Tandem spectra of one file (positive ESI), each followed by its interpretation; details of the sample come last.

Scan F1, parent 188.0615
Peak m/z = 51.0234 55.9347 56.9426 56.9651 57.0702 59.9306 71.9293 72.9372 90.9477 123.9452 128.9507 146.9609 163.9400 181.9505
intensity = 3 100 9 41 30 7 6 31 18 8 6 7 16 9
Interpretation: Reads as inorganic or metal-containing ion. Observed at 0.1 min.

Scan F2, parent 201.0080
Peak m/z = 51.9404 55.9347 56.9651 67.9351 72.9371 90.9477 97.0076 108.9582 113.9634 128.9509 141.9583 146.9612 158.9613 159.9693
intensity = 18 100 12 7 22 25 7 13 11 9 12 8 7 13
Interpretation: Reads as inorganic or metal-containing ion. Observed at 0.3 min.

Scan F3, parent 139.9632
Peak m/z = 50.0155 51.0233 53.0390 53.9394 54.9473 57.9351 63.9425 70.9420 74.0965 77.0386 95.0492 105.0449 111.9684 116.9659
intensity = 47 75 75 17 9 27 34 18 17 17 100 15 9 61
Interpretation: Reads as inorganic or metal-containing ion. This scan alone may not settle the call. Observed at 0.3 min.

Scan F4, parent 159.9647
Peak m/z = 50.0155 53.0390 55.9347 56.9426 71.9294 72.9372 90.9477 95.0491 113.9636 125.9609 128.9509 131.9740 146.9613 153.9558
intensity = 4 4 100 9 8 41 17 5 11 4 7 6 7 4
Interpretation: Reads as inorganic or metal-containing ion. Observed at 0.3 min.

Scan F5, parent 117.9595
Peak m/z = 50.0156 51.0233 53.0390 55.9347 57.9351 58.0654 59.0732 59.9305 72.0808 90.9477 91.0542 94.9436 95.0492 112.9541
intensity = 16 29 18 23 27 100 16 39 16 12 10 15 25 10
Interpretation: Losses from the precursor: HCN to 90.9477. No confident formula. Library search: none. Observed at 0.4 min.

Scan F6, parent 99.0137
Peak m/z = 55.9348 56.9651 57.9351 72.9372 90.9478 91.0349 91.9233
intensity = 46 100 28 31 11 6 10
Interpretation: Reads as inorganic or metal-containing ion. Observed at 0.7 min.

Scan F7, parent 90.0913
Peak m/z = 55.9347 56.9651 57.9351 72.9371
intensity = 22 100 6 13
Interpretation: Ion formula probably C4H12NO+. This ion alone may not settle the call. Much of the strong signal is not assigned to this ion. Observed at 0.8 min.

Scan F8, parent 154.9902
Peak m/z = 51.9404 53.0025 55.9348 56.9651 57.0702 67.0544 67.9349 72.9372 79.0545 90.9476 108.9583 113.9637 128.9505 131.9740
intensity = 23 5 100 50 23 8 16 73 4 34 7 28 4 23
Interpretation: Reads as inorganic or metal-containing ion. Observed at 0.9 min.

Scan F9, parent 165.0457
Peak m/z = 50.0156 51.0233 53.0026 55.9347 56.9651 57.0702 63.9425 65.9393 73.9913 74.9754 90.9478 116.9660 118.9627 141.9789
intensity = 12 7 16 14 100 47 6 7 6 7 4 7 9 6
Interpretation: Low-mass fragments fit 51.0233 C4H3+. No confident formula. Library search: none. Observed at 0.9 min.

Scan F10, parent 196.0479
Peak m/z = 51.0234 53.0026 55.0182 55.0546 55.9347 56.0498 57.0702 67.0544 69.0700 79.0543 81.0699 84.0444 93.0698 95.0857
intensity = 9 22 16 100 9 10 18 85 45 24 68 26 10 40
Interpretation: Low-mass fragments fit 84.0444 C4H6NO+, 56.0498 C3H6N+, 55.0182 C3H3O+, 51.0234 C4H3+. Commonly read as 84.0444 (glutamate or glutamine fragment), though other structures fit. No confident formula. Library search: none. Observed at 1.0 min.

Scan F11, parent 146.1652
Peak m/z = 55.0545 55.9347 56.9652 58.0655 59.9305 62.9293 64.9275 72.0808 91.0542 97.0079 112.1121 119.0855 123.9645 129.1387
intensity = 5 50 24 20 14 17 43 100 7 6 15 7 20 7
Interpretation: Likely spermidine, NCCCCNCCCN (C7H19N3, [M+H]+). Much of the strong signal is not assigned to this ion. Observed at 1.0 min.

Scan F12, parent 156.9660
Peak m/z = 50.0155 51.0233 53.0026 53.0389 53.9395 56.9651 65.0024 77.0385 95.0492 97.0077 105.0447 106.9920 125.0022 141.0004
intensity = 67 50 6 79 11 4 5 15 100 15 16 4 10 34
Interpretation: No confident formula. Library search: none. Observed at 1.0 min.

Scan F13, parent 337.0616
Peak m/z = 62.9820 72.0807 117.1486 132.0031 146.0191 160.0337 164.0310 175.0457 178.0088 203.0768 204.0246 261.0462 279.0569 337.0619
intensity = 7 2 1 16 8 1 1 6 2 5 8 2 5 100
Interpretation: Low-mass fragments fit 72.0807 C4H10N+. No confident formula. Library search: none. Observed at 1.1 min.

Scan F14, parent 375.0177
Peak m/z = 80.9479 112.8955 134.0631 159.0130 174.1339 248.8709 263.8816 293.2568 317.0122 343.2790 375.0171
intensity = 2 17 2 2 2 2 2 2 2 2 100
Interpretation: Reads as inorganic or metal-containing ion. This scan alone may not settle the call. Observed at 1.2 min.

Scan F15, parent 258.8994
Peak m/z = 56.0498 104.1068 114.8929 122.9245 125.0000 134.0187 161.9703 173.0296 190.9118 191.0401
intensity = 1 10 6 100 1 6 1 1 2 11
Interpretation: Reads as salt cluster ion (C3H3O6Na2K2+). Observed at 1.2 min.

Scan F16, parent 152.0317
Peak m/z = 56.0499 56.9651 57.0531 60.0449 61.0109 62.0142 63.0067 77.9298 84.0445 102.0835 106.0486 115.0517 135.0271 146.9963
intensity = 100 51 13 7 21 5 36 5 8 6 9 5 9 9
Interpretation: Ion formula probably C5H7NNaO3+. This ion alone may not settle the call. Observed at 1.4 min.

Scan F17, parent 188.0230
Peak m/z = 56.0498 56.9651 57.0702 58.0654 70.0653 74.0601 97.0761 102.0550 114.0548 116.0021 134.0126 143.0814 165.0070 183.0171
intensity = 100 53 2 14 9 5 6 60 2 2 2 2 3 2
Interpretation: Low-mass fragments fit 56.0498 C3H6N+. No confident formula. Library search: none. Observed at 1.4 min.

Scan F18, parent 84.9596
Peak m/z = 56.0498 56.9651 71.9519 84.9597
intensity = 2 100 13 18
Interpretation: Reads as inorganic or metal-containing ion. Observed at 1.5 min.

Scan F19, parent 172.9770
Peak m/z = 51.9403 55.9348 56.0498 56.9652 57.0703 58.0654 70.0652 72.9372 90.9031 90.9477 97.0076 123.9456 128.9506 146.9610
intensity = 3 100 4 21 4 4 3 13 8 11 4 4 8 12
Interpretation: Reads as inorganic or metal-containing ion. Observed at 1.5 min.

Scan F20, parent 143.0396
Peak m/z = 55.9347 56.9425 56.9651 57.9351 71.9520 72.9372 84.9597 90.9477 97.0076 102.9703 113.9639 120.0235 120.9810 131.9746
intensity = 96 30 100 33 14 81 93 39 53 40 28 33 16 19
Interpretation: No confident formula. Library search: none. Observed at 1.6 min.

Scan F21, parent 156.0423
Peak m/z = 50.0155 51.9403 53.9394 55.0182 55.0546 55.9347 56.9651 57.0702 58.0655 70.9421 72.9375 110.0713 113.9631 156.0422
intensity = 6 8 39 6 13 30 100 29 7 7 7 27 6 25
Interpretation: Low-mass fragments fit 58.0655 C3H8N+, 55.0182 C3H3O+. No confident formula. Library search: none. Observed at 1.6 min.

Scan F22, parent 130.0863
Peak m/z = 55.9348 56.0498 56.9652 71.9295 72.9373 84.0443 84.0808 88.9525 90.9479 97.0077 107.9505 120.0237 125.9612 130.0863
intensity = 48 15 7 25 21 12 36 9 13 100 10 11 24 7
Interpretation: Ion formula probably C6H12NO2+. Much of the strong signal is not assigned to this ion. Observed at 1.6 min.

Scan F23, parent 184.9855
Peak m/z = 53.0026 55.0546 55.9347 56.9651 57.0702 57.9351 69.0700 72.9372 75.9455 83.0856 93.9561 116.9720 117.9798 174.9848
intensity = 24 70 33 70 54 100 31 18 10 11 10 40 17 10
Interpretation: Reads as inorganic or metal-containing ion. Observed at 1.6 min.

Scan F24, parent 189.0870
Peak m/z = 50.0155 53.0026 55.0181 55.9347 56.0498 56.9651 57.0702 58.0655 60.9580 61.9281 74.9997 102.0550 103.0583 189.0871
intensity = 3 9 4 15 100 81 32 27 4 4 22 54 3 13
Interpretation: Likely formula C7H12N2O4 ([M+H]+, ion C7H13N2O4+). Class: Carboxylic acids and derivatives. This scan alone may not settle the call. Observed at 1.7 min.
Assigned peaks: 53.0026 C3HO+ | 56.0498 C3H6N+ | 57.0702 C4H9+ | 58.0655 C3H8N+ | 102.0550 C4H8NO2+ | 189.0871 C7H13N2O4+ (precursor)
Ranked candidates for C7H12N2O4 [M+H]+: 2-[3-(carboxymethyl)imidazolidin-1-yl]acetic acid, O=C(O)CN1CCN(CC(=O)O)C1 (25%) | other (75%)

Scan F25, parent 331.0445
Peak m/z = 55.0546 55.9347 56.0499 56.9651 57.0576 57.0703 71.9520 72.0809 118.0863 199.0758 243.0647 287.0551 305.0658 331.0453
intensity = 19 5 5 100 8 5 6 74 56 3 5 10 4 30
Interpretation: Losses from the precursor: CO2 to 287.0551. Low-mass fragments fit 118.0863 C5H12NO2+, 72.0809 C4H10N+, 57.0703 C4H9+, 55.0546 C4H7+. No confident formula. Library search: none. Observed at 1.7 min.

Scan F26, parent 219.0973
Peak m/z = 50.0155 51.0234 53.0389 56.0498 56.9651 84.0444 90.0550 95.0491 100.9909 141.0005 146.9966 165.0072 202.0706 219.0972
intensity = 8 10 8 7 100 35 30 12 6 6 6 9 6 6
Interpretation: Likely formula C8H14N2O5 ([M+H]+, ion C8H15N2O5+). Much of the strong signal is not assigned to this ion. Observed at 1.7 min.

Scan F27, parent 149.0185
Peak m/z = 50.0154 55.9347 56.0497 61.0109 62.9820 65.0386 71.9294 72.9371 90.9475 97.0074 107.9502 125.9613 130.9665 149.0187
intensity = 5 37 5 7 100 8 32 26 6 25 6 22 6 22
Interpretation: Reads as inorganic or metal-containing ion. Observed at 1.9 min.

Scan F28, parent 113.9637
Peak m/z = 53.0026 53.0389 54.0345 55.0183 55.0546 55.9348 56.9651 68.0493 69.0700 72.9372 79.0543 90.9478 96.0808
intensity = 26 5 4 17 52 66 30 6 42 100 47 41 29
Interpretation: Reads as iron adduct ion (FeC2H4NO+). Observed at 1.9 min.

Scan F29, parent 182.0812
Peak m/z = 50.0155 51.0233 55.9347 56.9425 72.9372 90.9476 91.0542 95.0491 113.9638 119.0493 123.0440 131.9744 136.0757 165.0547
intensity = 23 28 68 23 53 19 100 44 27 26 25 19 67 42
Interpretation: Tentatively Tyrosine, NC(Cc1ccc(O)cc1)C(=O)O or a related isomer (C9H11NO3, [M+H]+). Observed at 1.9 min.
Assigned peaks: 50.0155 C4H2+• | 51.0233 C4H3+ | 91.0542 C7H7+ | 95.0491 C6H7O+ | 119.0493 C8H7O+ | 123.0440 C7H7O2+ | 136.0757 C8H10NO+ | 165.0547 C9H9O3+
Ranked candidates for C9H11NO3 [M+H]+: Tyrosine, NC(Cc1ccc(O)cc1)C(=O)O (7%) | o-Tyrosine, NC(Cc1ccccc1O)C(=O)O (4%) | other (89%)

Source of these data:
Species: Homo sapiens
Instrument: Q Exactive
Material: plasma
Clinical group: first episode psychosis
Project: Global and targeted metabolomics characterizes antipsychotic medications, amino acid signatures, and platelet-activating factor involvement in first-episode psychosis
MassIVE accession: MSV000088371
